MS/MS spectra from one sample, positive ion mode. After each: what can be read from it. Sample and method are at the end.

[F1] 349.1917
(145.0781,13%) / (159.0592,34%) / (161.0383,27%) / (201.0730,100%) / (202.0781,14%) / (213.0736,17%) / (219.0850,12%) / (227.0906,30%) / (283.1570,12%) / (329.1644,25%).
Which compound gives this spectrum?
Ion formula probably C22H25N2O2+. Another ion of the same compound would help confirm this. Some main peaks are unassigned, so the spectrum may be mixed. RT = 213 s

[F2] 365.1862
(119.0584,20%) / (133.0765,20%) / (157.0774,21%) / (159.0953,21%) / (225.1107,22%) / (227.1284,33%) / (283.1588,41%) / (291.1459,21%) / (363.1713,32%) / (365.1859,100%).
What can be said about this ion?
Ion formula probably C22H25N2O3+. A better scan would help confirm this. RT = 191 s

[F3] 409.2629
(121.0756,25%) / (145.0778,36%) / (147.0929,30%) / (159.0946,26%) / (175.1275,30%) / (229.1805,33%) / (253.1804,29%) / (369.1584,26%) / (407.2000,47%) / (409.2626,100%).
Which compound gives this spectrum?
Fragments with one fitting formula: 121.0756 C7H9N2+. RT = 215 s

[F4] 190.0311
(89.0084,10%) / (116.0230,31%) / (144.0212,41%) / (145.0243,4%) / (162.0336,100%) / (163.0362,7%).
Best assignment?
Reads as calcium adduct ion (CaC6H13NOCl+). RT = 82 s

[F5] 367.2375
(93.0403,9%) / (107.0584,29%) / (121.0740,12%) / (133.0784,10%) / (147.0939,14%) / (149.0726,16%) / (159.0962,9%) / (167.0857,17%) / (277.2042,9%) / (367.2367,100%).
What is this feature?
Fragments with one fitting formula: 167.0857 C13H11+. RT = 252 s

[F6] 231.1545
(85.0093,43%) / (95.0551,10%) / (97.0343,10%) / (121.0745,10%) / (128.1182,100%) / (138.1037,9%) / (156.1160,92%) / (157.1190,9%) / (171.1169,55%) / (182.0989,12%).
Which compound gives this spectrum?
Fragments with one fitting formula: 128.1182 C6H14N3+. RT = 199 s

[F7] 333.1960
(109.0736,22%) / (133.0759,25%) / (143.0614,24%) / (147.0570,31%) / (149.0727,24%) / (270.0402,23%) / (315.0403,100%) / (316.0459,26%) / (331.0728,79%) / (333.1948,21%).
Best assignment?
Fragments with one fitting formula: 133.0759 C8H9N2+. RT = 227 s

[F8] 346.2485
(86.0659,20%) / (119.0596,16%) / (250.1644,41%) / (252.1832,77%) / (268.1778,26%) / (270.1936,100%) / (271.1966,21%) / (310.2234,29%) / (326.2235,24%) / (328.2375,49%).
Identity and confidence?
Losses from the precursor: H2O to 328.2375. RT = 171 s

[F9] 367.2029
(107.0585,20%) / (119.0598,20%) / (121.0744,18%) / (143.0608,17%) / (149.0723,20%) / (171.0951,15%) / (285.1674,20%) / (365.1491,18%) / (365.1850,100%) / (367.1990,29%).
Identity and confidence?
The ion is C22H27N2O3+. A better scan would help confirm this. RT = 204 s

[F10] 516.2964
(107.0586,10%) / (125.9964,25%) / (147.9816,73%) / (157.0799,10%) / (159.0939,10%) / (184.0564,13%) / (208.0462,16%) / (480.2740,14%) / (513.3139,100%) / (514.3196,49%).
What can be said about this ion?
Losses from the precursor: 2 H2O to 480.2740. RT = 222 s

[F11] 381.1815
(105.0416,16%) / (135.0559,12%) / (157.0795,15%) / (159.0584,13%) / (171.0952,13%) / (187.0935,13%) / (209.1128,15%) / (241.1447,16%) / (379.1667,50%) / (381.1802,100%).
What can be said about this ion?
Likely formula C22H24N2O4 ([M+H]+, ion C22H25N2O4+). RT = 178 s

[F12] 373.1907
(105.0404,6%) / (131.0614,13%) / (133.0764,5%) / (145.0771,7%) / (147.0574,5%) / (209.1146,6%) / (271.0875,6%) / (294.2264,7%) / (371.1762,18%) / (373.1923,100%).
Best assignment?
Fragments with one fitting formula: 133.0764 C8H9N2+. RT = 221 s

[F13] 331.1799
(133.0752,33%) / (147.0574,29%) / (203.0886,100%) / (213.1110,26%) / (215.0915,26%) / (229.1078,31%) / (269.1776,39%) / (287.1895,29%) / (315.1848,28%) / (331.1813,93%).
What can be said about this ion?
Losses from the precursor: CO2 to 287.1895. RT = 248 s

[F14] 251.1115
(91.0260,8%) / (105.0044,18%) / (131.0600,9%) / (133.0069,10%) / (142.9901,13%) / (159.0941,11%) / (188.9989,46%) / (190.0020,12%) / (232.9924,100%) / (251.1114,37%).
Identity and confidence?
Unassigned. RT = 153 s

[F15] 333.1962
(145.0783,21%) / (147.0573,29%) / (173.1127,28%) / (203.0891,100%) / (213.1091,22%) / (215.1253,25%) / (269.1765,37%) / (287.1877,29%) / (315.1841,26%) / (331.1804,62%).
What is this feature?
Losses from the precursor: H2O to 315.1841. RT = 249 s

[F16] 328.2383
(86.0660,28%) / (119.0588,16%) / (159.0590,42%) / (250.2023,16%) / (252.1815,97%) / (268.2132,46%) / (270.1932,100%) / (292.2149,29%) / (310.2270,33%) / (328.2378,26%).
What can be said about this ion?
Losses from the precursor: H2O to 310.2270. RT = 190 s

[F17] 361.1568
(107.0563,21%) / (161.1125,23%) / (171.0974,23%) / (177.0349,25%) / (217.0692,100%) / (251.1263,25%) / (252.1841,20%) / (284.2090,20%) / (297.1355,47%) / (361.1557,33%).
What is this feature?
Ion formula probably C19H22FN2O4+. RT = 197 s

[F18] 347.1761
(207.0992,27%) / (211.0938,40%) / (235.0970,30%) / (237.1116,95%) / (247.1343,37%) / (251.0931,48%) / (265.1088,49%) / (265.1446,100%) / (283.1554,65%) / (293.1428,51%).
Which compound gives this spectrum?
Ion formula probably C22H23N2O2+. Another ion of the same compound would help confirm this. Some main peaks are unassigned, so the spectrum may be mixed. RT = 200 s

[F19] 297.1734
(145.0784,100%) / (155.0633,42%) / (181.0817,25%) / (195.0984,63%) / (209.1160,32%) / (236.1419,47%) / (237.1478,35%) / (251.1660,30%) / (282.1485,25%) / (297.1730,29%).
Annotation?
Unassigned. RT = 238 s

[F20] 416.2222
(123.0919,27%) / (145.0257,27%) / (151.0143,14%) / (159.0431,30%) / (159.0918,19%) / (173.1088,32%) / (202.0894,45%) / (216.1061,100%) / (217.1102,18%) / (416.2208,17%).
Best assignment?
Fragments with one fitting formula: 159.0918 C10H11N2+, 123.0919 C7H11N2+. Commonly read as 159.0918 (tryptophan immonium), though other structures fit. RT = 166 s

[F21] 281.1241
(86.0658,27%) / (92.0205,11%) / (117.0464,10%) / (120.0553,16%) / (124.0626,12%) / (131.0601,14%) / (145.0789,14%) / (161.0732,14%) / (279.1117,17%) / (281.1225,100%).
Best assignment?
Fragments with one fitting formula: 131.0601 C8H7N2+, 120.0553 C6H6N3+. RT = 164 s

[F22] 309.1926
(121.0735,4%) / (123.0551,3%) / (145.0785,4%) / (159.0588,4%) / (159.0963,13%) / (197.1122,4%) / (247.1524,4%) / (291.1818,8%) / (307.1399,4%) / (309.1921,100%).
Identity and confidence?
Losses from the precursor: H2O to 291.1818. Fragments with one fitting formula: 123.0551 C6H7N2O+. RT = 206 s

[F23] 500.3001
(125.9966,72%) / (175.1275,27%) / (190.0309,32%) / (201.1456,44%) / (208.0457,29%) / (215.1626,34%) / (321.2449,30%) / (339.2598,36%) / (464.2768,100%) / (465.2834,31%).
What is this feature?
Losses from the precursor: 2 H2O to 464.2768. RT = 234 s

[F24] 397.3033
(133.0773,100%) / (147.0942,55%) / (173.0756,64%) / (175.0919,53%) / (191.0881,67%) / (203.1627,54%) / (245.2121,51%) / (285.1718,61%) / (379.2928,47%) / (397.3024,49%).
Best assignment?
Losses from the precursor: H2O to 379.2928. RT = 256 s

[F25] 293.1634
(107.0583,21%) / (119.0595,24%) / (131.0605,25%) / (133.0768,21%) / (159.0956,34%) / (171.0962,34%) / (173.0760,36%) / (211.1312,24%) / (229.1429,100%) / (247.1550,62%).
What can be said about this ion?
Fragments with one fitting formula: 131.0605 C8H7N2+. RT = 218 s

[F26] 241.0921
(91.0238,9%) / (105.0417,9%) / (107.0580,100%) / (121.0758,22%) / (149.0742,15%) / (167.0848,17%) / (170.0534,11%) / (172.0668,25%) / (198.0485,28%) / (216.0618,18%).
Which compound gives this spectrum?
No confident match or formula. RT = 186 s

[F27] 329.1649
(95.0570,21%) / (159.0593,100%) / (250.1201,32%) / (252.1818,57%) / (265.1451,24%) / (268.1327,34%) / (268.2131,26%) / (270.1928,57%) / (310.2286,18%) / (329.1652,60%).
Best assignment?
No confident match or formula. RT = 192 s

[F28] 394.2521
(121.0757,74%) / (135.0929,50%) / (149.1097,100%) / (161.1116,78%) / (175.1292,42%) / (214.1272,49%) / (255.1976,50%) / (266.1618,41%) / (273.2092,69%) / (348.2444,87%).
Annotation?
Fragments with one fitting formula: 121.0757 C7H9N2+. RT = 252 s

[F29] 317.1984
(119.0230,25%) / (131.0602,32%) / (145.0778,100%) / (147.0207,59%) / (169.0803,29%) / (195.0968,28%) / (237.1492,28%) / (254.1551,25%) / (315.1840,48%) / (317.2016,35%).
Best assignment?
Fragments with one fitting formula: 131.0602 C8H7N2+. RT = 212 s

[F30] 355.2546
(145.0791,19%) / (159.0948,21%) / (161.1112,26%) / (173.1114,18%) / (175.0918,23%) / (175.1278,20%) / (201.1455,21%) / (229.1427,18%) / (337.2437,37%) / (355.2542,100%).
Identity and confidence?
Losses from the precursor: H2O to 337.2437. RT = 252 s

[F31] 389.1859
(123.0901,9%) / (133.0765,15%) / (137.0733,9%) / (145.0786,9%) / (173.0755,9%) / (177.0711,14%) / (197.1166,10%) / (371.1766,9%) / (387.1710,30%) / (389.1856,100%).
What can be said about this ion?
Ion formula probably C24H25N2O3+. A better scan would help confirm this. RT = 224 s

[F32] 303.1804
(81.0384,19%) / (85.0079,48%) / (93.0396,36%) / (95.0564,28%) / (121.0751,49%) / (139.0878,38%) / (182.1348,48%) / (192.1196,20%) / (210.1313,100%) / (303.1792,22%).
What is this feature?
Not annotated. RT = 187 s

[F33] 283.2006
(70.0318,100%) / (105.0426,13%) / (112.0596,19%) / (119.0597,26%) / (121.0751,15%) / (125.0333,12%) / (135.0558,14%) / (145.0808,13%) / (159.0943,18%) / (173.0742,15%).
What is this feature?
Unknown. RT = 177 s

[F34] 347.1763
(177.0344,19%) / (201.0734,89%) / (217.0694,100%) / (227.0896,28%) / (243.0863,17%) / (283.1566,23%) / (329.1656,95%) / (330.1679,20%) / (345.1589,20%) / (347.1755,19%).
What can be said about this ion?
Losses from the precursor: H2O to 329.1656. RT = 236 s

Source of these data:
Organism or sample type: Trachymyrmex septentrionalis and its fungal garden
Acquired on: impact HD
Latitude and longitude as deposited: 39.71 N, 74.66 W
Extract: dichloromethane:methanol 2:1
Material: fungus garden
Data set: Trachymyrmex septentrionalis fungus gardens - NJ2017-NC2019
